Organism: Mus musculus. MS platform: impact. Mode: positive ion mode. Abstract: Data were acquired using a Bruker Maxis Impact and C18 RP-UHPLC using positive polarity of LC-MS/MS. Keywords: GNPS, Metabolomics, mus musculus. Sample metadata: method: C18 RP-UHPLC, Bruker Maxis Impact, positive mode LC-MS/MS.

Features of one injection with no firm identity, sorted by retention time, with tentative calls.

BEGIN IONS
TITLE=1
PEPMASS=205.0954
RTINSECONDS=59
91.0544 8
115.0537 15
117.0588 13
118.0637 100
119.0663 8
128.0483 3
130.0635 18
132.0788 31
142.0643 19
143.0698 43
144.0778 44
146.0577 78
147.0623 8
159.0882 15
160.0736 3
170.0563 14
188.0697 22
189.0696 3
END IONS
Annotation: Likely formula C11H12N2O2 ([M+H]+, ion C11H13N2O2+). This scan alone may not settle the call. Estimated probability 0.75.
Annotated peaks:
115.0537: C9H7+ (C2H6N2O2 lost)
118.0637: C8H8N+ (C3H5NO2 lost)
130.0635: C9H8N+ (C2H5NO2 lost)
132.0788: C9H10N+ (C2H3NO2 lost)
142.0643: C10H8N+ (CH5NO2 lost)
146.0577: C9H8NO+ (C2H5NO lost)
188.0697: C11H10NO2+ (NH3 lost)
Structure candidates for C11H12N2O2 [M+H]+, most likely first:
Tryptophan, NC(Cc1c[nH]c2ccccc12)C(=O)O: 0.18
other: 0.82

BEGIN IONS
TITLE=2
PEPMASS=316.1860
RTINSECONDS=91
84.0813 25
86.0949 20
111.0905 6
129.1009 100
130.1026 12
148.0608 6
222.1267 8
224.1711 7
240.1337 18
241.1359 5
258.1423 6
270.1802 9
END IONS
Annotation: Small ions: 111.0905 C6H11N2+, 86.0949 C5H12N+.

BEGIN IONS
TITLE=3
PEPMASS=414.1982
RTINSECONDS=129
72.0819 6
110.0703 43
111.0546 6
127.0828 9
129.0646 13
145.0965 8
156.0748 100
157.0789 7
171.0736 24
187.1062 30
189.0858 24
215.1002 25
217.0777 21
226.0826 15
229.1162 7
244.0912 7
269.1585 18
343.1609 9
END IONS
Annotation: Small ions: 156.0748 C6H10N3O2+, 111.0546 C5H7N2O+.

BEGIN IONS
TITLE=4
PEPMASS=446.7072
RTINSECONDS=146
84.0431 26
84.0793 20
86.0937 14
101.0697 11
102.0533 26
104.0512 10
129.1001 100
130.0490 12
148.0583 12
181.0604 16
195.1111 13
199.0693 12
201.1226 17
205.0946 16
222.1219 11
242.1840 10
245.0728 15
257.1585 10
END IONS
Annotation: Small ions: 130.0490 C5H8NO3+, 102.0533 C4H8NO2+, 101.0697 C4H9N2O+, 84.0793 C5H10N+, 84.0431 C4H6NO+.

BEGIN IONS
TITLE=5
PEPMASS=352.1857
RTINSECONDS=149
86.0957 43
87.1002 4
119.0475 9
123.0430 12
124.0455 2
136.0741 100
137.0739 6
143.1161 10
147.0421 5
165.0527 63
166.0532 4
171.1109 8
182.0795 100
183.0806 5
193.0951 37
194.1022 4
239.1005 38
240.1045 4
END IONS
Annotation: [M+H]+ of C17H25N3O5; a weak lead is Leu-Gly-Tyr, CC(C)CC(N)C(=O)NCC(=O)NC(Cc1ccc(O)cc1)C(=O)O or something close to it. Estimated probability 0.51.
Annotated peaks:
86.0957: C5H12N+
119.0475: C8H7O+
123.0430: C7H7O2+
136.0741: C8H10NO+
143.1161: C7H15N2O+
147.0421: C9H7O2+
165.0527: C9H9O3+
171.1109: C8H15N2O2+
182.0795: C9H12NO3+
193.0951: C10H13N2O2+
239.1005: C11H15N2O4+
Structure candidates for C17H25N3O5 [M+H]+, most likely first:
Leu-Gly-Tyr, CC(C)CC(N)C(=O)NCC(=O)NC(Cc1ccc(O)cc1)C(=O)O: 0.51
Ile-Gly-Tyr, CCC(C)C(N)C(=O)NCC(=O)NC(Cc1ccc(O)cc1)C(=O)O: 0.07
Gly-Leu-Tyr, CC(C)CC(NC(=O)CN)C(=O)NC(Cc1ccc(O)cc1)C(=O)O: 0.04
other: 0.38

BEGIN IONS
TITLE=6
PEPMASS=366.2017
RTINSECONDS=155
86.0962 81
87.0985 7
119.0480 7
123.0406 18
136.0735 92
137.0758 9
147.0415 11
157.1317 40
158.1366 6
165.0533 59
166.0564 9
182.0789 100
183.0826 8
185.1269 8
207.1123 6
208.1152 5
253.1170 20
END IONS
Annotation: Likely formula C18H27N3O5 ([M+H]+, ion C18H28N3O5+). Likely class: Polypeptides. Estimated probability 1.00.
Annotated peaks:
86.0962: C5H12N+
119.0480: C8H7O+
123.0406: C5H5N3O+•
136.0735: C8H10NO+
147.0415: C9H7O2+
157.1317: C8H17N2O+
165.0533: C9H9O3+
182.0789: C9H12NO3+
185.1269: C9H17N2O2+
208.1152: C8H18NO5+
253.1170: C12H17N2O4+
Structure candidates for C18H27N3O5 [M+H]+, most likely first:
Ile-Ala-Tyr, CCC(C)C(N)C(=O)NC(C)C(=O)NC(Cc1ccc(O)cc1)C(=O)O: 0.07
Leu-Ala-Tyr, CC(C)CC(N)C(=O)NC(C)C(=O)NC(Cc1ccc(O)cc1)C(=O)O: 0.06
other: 0.87

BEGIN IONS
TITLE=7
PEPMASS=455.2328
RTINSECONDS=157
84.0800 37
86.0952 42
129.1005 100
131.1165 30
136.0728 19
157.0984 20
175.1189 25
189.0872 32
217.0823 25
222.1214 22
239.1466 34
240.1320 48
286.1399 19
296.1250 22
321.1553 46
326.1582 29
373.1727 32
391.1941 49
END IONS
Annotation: Small ions: 86.0952 C5H12N+, 84.0800 C5H10N+.

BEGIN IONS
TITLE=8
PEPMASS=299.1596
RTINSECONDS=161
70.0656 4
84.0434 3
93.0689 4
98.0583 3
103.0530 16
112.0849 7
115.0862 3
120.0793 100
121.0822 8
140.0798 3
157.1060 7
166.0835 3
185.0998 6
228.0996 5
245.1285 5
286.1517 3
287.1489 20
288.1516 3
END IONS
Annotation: Small ions: 157.1060 C6H13N4O+, 120.0793 C8H10N+, 112.0849 C5H10N3+, 103.0530 C8H7+. Formula candidates: C15H19N6O+ (score 0.33, explains 69%).

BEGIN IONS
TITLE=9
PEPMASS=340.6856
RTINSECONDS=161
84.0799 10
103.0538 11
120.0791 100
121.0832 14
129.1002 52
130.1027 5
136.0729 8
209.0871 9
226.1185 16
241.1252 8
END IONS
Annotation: Small ions: 120.0791 C8H10N+, 103.0538 C8H7+, 84.0799 C5H10N+.

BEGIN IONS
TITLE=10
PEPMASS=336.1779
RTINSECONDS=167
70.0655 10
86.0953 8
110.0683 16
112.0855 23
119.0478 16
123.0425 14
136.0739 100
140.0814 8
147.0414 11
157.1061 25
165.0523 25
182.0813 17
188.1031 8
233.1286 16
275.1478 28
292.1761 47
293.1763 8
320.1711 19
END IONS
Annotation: Small ions: 157.1061 C6H13N4O+, 112.0855 C5H10N3+, 86.0953 C5H12N+.

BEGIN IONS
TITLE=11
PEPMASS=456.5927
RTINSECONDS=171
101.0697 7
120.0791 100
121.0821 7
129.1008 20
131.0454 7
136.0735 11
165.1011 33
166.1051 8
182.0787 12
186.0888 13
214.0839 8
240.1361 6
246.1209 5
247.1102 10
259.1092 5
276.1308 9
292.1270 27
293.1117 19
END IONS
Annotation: Small ions: 120.0791 C8H10N+, 101.0697 C4H9N2O+.

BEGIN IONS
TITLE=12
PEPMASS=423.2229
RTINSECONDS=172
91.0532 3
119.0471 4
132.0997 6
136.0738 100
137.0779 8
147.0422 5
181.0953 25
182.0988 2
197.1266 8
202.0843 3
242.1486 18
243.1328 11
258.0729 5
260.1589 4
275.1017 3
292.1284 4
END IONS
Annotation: Tentative composition C20H31N4O6+. This scan alone may not settle the call. Estimated probability 0.71.
Annotated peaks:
119.0471: C8H7O+
132.0997: C6H14NO2+
136.0738: C8H10NO+
147.0422: C9H7O2+
181.0953: C9H13N2O2+
197.1266: C10H17N2O2+
243.1328: C14H17N3O+•
Structure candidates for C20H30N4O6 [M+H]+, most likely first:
NCCCCN(CCCN)C(=O)C(Cc1ccc(O)cc1)NC(=O)C1OC1C(=O)O: 0.10
Tyr-Gln-Leu, CC(C)CC(NC(=O)C(CCC(N)=O)NC(=O)C(N)Cc1ccc(O)cc1)C(=O)O: 0.07
Gln-Tyr-Ile, CCC(C)C(NC(=O)C(Cc1ccc(O)cc1)NC(=O)C(N)CCC(N)=O)C(=O)O: 0.03
other: 0.80

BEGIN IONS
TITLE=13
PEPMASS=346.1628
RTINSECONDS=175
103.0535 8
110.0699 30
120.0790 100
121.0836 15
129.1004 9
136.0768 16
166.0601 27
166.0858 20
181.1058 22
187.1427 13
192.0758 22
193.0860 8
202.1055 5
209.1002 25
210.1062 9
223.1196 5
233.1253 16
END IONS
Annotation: Small ions: 120.0790 C8H10N+, 103.0535 C8H7+.

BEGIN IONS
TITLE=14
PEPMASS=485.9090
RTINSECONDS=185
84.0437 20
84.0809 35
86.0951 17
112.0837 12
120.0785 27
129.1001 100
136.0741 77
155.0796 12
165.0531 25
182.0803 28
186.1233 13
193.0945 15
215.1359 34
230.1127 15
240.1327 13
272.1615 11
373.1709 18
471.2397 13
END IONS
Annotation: Small ions: 86.0951 C5H12N+, 84.0437 C4H6NO+.

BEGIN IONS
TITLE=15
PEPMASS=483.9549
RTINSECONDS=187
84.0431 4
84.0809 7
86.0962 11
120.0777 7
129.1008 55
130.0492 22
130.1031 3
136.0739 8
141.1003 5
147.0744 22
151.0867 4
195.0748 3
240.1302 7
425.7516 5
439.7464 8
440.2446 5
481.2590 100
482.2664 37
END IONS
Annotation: Small ions: 147.0744 C5H11N2O3+, 130.0492 C5H8NO3+, 86.0962 C5H12N+.

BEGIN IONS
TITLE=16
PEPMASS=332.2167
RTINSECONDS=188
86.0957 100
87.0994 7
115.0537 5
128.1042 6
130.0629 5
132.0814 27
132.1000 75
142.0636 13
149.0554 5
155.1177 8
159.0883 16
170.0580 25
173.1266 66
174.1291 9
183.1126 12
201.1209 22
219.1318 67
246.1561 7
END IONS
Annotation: [M+H]+ of C15H29N3O5; a weak lead is Leu-Ser-Ile, CCC(C)C(NC(=O)C(CO)NC(=O)C(N)CC(C)C)C(=O)O or something close to it. Estimated probability 0.50.
Annotated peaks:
86.0957: C5H12N+
115.0537: C9H7+
130.0629: C9H8N+
132.1000: C6H14NO2+
142.0636: C10H8N+
170.0580: C11H8NO+
173.1266: C8H17N2O2+
201.1209: C9H17N2O3+
219.1318: C9H19N2O4+
246.1561: C14H20N3O+ (CH10O4 lost)
Structure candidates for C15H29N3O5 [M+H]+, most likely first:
Ile-Ser-Ile, CCC(C)C(N)C(=O)NC(CO)C(=O)NC(C(=O)O)C(C)CC: 0.11
Leu-Ser-Leu, CC(C)CC(N)C(=O)NC(CO)C(=O)NC(CC(C)C)C(=O)O: 0.06
Ile-Ser-Leu, CCC(C)C(N)C(=O)NC(CO)C(=O)NC(CC(C)C)C(=O)O: 0.04
Leu-Ser-Ile, CCC(C)C(NC(=O)C(CO)NC(=O)C(N)CC(C)C)C(=O)O: 0.04
other: 0.75

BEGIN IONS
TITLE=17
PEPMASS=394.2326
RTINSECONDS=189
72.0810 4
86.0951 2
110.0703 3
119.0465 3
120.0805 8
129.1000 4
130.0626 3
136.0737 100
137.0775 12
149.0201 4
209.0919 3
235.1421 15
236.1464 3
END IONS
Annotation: Likely formula C20H31N3O5 ([M+H]+, ion C20H32N3O5+). Estimated probability 0.98.
Annotated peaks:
129.1000: C6H13N2O+
136.0737: C8H10NO+
235.1421: C13H19N2O2+
Structure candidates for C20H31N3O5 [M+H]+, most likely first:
Tyr-Val-Ile, CCC(C)C(NC(=O)C(NC(=O)C(N)Cc1ccc(O)cc1)C(C)C)C(=O)O: 0.08
Tyr-Val-Leu, CC(C)CC(NC(=O)C(NC(=O)C(N)Cc1ccc(O)cc1)C(C)C)C(=O)O: 0.07
other: 0.85

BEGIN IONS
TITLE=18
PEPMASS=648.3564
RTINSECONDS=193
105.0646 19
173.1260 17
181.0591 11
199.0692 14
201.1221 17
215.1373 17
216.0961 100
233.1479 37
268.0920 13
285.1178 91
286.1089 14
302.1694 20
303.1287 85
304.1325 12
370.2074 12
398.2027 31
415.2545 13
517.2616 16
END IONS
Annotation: Likely formula C27H49N7O11 ([M+H]+, ion C27H50N7O11+). Estimated probability 0.80.
Annotated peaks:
105.0646: C3H9N2O2+
173.1260: C8H17N2O2+
181.0591: C8H9N2O3+
199.0692: C8H11N2O4+
201.1221: C9H17N2O3+
215.1373: C10H19N2O3+
268.0920: C12H10N7O+
370.2074: C18H30N2O6+•
415.2545: C24H35N2O4+

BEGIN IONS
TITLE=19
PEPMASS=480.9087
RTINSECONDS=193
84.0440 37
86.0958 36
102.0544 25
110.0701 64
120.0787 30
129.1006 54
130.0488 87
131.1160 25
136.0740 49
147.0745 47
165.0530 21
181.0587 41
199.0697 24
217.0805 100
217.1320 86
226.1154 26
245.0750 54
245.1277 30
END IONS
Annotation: Small ions: 147.0745 C5H11N2O3+, 130.0488 C5H8NO3+, 120.0787 C8H10N+, 102.0544 C4H8NO2+, 86.0958 C5H12N+, 84.0440 C4H6NO+.

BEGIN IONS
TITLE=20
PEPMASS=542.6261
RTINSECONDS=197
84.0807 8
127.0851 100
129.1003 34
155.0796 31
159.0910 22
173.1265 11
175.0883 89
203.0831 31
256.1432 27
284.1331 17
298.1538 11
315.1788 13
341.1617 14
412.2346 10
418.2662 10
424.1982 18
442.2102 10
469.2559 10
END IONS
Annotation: Small ions: 84.0807 C5H10N+.

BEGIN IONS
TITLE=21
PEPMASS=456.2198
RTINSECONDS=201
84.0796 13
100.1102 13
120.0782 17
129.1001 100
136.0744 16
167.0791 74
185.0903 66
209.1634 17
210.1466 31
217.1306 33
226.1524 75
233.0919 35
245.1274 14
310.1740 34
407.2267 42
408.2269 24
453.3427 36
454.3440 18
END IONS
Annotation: Small ions: 136.0744 C8H10NO+, 100.1102 C6H14N+, 84.0796 C5H10N+.

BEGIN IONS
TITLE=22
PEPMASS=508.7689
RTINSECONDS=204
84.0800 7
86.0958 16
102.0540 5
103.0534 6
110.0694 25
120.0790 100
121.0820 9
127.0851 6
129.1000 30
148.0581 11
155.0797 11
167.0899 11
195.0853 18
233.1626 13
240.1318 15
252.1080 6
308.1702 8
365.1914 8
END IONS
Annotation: Small ions: 120.0790 C8H10N+, 110.0694 C5H8N3+, 103.0534 C8H7+, 86.0958 C5H12N+, 84.0800 C5H10N+.

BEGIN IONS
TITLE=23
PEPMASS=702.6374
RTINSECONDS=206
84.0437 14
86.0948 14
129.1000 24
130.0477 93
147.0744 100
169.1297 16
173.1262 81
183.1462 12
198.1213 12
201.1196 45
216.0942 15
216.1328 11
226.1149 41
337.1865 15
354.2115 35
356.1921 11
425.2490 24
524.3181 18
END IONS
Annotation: Small ions: 147.0744 C5H11N2O3+, 130.0477 C5H8NO3+, 86.0948 C5H12N+, 84.0437 C4H6NO+.

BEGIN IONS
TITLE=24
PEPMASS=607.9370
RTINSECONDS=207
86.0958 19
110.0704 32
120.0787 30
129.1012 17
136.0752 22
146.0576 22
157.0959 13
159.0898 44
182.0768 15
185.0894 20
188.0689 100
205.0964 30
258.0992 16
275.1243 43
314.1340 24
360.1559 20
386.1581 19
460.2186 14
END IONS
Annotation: Small ions: 159.0898 C10H11N2+, 136.0752 C8H10NO+, 129.1012 C6H13N2O+, 120.0787 C8H10N+, 86.0958 C5H12N+.

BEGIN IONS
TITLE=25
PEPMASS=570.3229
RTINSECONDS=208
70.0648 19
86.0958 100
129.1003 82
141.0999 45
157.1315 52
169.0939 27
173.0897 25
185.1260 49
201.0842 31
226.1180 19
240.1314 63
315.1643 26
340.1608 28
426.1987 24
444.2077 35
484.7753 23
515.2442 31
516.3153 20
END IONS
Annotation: Small ions: 173.0897 C7H13N2O3+, 86.0958 C5H12N+, 70.0648 C4H8N+.
